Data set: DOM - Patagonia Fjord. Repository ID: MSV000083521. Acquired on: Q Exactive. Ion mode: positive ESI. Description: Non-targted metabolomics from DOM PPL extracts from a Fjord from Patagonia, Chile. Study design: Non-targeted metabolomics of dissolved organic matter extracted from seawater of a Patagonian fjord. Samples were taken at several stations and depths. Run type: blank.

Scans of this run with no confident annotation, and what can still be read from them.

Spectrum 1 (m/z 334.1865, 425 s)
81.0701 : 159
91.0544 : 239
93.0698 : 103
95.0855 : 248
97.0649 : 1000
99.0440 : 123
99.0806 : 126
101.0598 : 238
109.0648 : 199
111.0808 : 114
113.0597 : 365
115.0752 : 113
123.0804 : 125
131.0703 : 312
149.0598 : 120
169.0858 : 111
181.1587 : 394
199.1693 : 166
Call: Assigned ions: 181.1587 C12H21O+, 131.0703 C6H11O3+, 113.0597 C6H9O2+, 97.0649 C6H9O+. C15H28NO7+; most likely C15H24O7 as [M+NH4]+. No structure assigned. (p = 0.86).
Ranked candidates for C15H24O7 [M+NH4]+: CC1(C)OCC(C2OC(C)(C)OC2C2OC(C)(C)OC2=O)O1 0.11; something else 0.89

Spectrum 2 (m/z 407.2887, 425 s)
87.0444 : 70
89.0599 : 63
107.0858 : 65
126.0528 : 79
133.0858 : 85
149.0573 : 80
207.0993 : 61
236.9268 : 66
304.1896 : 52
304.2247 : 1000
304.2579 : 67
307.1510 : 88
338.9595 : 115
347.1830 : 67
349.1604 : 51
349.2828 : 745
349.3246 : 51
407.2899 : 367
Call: Low-mass fragments fit 133.0858 C6H13O3+, 107.0858 C8H11+, 89.0599 C4H9O2+, 87.0444 C4H7O2+.

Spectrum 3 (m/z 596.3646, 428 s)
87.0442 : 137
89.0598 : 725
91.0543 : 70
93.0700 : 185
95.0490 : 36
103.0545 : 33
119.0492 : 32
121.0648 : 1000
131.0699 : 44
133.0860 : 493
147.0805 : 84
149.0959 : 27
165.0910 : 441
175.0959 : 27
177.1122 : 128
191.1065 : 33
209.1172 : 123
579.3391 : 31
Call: Likely OCCOCCOCCOCCOCCOCCOCCOCCOCCOCCOCCOc1ccccc1 (C28H50O12, [M+NH4]+). Class: Phenol ethers. (p = 0.77).
Ranked candidates for C28H50O12 [M+NH4]+: OCCOCCOCCOCCOCCOCCOCCOCCOCCOCCOCCOc1ccccc1 0.77; something else 0.23

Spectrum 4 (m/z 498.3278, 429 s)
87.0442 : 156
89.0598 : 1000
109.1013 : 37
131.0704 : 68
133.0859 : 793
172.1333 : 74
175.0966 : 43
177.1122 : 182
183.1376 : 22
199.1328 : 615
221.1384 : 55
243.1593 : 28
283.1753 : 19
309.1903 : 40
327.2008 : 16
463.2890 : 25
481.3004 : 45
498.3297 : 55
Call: Candidate ion formulas, none certain: C23H48NO10+ (score 0.81, explains 98%). Low-mass fragments fit 172.1333 C9H18NO2+, 133.0859 C6H13O3+, 131.0704 C6H11O3+, 89.0598 C4H9O2+, 87.0442 C4H7O2+. Possible markers: 133.0859 (polyethylene glycol unit), 89.0598 (polyethylene glycol unit).

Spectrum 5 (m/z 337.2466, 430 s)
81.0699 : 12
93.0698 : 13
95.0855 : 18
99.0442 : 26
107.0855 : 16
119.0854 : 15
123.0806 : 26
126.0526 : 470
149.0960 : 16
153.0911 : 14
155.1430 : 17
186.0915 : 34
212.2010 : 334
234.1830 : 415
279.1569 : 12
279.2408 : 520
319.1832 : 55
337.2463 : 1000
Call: Fragment formulas: 279.2408 C15H32N2NaO+, 126.0526 C4H9NNaO2+. Likely 2-[3-(decanoylamino)propyl-dimethylazaniumyl]acetate, CCCCCCCCCC(=O)NCCC[N+](C)(C)CC(=O)[O-] (C17H34N2O3, [M+Na]+). (p = 0.71).
Ranked candidates for C17H34N2O3 [M+Na]+: 2-[3-(decanoylamino)propyl-dimethylazaniumyl]acetate, CCCCCCCCCC(=O)NCCC[N+](C)(C)CC(=O)[O-] 0.71; something else 0.29

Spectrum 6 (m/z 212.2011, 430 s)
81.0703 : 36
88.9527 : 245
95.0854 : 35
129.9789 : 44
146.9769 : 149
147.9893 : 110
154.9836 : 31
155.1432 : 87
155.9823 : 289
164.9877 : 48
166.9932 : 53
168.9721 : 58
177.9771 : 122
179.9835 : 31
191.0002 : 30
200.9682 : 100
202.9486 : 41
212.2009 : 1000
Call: Low-mass fragments fit 155.1432 C10H19O+, 95.0854 C7H11+, 81.0703 C6H9+.

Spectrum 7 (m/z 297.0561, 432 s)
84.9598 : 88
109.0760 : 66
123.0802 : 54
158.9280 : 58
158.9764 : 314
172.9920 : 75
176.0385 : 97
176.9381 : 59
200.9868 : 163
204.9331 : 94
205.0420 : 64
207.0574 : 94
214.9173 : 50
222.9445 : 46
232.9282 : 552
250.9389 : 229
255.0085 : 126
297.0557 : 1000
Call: Ion formula C14H15Cl2N2O+; adduct and structure open. (p = 1.00)

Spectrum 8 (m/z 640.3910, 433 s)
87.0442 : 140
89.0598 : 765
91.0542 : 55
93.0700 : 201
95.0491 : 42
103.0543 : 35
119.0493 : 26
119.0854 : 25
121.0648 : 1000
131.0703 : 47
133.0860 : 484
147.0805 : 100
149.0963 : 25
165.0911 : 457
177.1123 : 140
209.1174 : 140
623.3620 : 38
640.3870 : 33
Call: Likely OCCOCCOCCOCCOCCOCCOCCOCCOCCOCCOCCOCCOc1ccccc1 (C30H54O13, [M+NH4]+). (p = 0.75).
Ranked candidates for C30H54O13 [M+NH4]+: OCCOCCOCCOCCOCCOCCOCCOCCOCCOCCOCCOCCOc1ccccc1 0.75; something else 0.25

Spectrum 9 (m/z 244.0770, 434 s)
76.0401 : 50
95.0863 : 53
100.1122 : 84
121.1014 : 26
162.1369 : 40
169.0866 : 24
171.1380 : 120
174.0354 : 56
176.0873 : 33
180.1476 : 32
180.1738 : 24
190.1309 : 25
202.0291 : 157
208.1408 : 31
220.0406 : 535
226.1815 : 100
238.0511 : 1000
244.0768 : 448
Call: Best ion formula, uncertain: C14H11FNO2+.

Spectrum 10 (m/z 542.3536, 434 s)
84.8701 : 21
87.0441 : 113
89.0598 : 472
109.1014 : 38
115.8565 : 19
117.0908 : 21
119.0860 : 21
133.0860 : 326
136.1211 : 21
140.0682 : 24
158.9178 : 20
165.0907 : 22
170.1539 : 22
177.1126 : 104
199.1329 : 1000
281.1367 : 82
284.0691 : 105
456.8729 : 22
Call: Fragment formulas: 199.1329 C11H19O3+, 177.1126 C8H17O4+, 133.0860 C6H13O3+, 89.0598 C4H9O2+, 87.0441 C4H7O2+. C25H52NO11+; most likely C25H48O11 as [M+NH4]+. No structure assigned. (p = 0.72)

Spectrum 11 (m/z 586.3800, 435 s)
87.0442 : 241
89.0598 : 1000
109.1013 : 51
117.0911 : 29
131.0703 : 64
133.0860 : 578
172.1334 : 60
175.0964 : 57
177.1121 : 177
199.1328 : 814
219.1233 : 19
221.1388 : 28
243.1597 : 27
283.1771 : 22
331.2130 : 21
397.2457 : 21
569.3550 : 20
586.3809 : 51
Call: Assigned ions: 199.1328 C11H19O3+, 133.0860 C6H13O3+, 89.0598 C4H9O2+. C27H56NO12+; most likely C27H52O12 as [M+NH4]+. No structure assigned. (p = 0.76)

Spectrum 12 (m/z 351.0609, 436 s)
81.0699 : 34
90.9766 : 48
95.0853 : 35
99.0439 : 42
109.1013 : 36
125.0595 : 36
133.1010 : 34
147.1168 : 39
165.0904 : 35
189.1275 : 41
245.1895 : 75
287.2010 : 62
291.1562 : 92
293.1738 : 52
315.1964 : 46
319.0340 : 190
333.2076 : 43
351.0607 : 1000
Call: Neutral losses: CH4O to 319.0340. Low-mass fragments fit 147.1168 C11H15+, 125.0595 C7H9O2+, 109.1013 C8H13+, 99.0439 C5H7O2+, 95.0853 C7H11+.

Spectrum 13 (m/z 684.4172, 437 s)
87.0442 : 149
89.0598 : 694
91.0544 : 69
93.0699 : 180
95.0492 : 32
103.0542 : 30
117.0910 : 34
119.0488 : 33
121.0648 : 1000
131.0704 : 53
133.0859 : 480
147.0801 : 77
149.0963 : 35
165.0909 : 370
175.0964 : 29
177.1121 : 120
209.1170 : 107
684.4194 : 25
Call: Fragment formulas: 165.0909 C10H13O2+, 133.0859 C6H13O3+, 121.0648 C8H9O+, 93.0699 C7H9+, 89.0598 C4H9O2+, 87.0442 C4H7O2+. Tentatively OCCOCCOCCOCCOCCOCCOCCOCCOCCOCCOCCOCCOCCOc1ccccc1 (C32H58O14, [M+NH4]+). (p = 0.61).
Ranked candidates for C32H58O14 [M+NH4]+: OCCOCCOCCOCCOCCOCCOCCOCCOCCOCCOCCOCCOCCOc1ccccc1 0.61; something else 0.39

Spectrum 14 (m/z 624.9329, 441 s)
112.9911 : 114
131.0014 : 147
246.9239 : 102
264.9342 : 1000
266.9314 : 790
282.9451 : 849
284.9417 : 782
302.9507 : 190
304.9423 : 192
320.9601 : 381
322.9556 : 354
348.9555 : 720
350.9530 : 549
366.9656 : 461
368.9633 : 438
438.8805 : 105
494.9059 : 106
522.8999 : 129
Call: Reads as inorganic or metal-containing ion. (p = 0.65)

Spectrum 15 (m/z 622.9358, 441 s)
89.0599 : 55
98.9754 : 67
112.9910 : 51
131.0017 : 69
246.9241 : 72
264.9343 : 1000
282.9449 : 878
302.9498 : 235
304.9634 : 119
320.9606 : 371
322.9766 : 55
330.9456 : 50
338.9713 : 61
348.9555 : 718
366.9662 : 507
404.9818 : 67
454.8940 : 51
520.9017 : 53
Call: Reads as inorganic or metal-containing ion. (p = 0.65)

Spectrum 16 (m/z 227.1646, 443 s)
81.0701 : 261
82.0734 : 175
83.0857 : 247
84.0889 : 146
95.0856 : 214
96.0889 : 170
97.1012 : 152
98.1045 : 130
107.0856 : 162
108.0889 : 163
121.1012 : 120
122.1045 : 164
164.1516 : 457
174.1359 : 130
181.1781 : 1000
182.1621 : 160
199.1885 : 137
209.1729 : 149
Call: C13H23O3+; most likely C13H22O3 as [M+H]+. No structure assigned. Some main peaks are unassigned, so the spectrum may be mixed.

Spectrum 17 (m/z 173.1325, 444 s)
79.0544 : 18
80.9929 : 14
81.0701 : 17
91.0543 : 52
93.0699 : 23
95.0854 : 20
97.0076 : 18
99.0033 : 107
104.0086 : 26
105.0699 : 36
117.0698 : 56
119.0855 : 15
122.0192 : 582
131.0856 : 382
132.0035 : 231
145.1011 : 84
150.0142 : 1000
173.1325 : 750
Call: Ion formula C13H17+; adduct and structure open. Some main peaks are unassigned, so the spectrum may be mixed.

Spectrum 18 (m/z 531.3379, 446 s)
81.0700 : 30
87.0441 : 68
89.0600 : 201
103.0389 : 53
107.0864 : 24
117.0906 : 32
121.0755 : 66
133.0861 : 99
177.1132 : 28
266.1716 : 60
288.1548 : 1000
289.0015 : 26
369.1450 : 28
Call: Low-mass fragments fit 133.0861 C6H13O3+, 121.0755 C7H9N2+, 103.0389 C4H7O3+, 89.0600 C4H9O2+, 87.0441 C4H7O2+. Possible markers: 89.0600 (polyethylene glycol unit).

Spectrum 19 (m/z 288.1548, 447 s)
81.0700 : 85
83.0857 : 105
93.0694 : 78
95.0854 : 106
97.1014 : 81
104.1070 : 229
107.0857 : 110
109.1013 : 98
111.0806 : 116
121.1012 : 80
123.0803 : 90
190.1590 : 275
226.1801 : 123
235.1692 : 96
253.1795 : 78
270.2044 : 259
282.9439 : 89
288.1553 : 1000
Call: Low-mass fragments fit 111.0806 C7H11O+, 107.0857 C8H11+, 104.1070 C5H14NO+, 95.0854 C7H11+, 83.0857 C6H11+. Possible markers: 104.1070 (choline).

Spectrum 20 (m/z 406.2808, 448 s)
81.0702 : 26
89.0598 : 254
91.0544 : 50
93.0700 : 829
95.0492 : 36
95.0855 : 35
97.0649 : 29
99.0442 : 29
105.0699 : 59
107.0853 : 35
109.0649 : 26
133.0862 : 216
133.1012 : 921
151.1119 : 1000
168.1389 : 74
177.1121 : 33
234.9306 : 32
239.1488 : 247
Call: C20H40NO7+; most likely C20H36O7 as [M+NH4]+. No structure assigned. (p = 0.74)

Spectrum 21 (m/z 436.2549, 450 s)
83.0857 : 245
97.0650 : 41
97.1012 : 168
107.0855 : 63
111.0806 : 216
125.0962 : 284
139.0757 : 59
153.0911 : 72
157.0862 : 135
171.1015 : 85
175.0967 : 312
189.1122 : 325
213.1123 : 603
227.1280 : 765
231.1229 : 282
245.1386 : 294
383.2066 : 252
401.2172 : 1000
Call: Assigned ions: 401.2172 C20H33O8+, 227.1280 C12H19O4+, 213.1123 C11H17O4+, 189.1122 C9H17O4+. Best ion formula, uncertain: C20H38NO9+.

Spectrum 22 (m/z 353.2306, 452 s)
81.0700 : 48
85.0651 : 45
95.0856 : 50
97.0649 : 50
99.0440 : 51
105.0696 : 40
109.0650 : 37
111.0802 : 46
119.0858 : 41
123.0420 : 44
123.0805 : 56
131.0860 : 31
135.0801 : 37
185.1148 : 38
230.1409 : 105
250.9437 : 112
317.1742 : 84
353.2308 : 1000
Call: Low-mass fragments fit 123.0805 C8H11O+, 99.0440 C5H7O2+, 97.0649 C6H9O+, 95.0856 C7H11+, 81.0700 C6H9+.

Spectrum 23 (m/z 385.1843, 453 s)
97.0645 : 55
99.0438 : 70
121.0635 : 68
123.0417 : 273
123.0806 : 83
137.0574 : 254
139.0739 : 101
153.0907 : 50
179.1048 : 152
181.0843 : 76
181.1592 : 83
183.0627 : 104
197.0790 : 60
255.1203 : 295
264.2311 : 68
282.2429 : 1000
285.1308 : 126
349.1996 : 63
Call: Low-mass fragments fit 123.0806 C8H11O+, 99.0438 C5H7O2+, 97.0645 C6H9O+.

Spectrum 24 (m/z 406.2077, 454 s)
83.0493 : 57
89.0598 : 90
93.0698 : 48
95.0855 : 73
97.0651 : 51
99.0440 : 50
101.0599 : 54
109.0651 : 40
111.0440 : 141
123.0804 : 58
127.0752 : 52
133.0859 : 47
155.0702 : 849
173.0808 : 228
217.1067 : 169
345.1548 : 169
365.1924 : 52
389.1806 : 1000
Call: Tentatively 1,4,7,14,17-pentaoxacyclotricosane-8,13,18,23-tetrone, O=C1CCCCC(=O)OCCOC(=O)CCCCC(=O)OCCOCCO1 (C18H28O9, [M+NH4]+). Class: Carboxylic acids and derivatives. (p = 0.61).
Ranked candidates for C18H28O9 [M+NH4]+: 1,4,7,14,17-pentaoxacyclotricosane-8,13,18,23-tetrone, O=C1CCCCC(=O)OCCOC(=O)CCCCC(=O)OCCOCCO1 0.61; something else 0.39

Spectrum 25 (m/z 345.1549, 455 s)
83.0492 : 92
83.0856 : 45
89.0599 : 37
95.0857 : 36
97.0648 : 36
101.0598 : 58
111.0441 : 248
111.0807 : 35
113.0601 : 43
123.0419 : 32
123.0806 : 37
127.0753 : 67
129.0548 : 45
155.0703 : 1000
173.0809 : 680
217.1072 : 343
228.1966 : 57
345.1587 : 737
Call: Possibly a dimer of the ion at 173.0809. Candidate ion formulas, none certain: C16H25O8+ (score 0.82, explains 88%). Low-mass fragments fit 155.0703 C8H11O3+, 127.0753 C7H11O2+, 111.0441 C6H7O2+, 101.0598 C5H9O2+, 83.0492 C5H7O+.
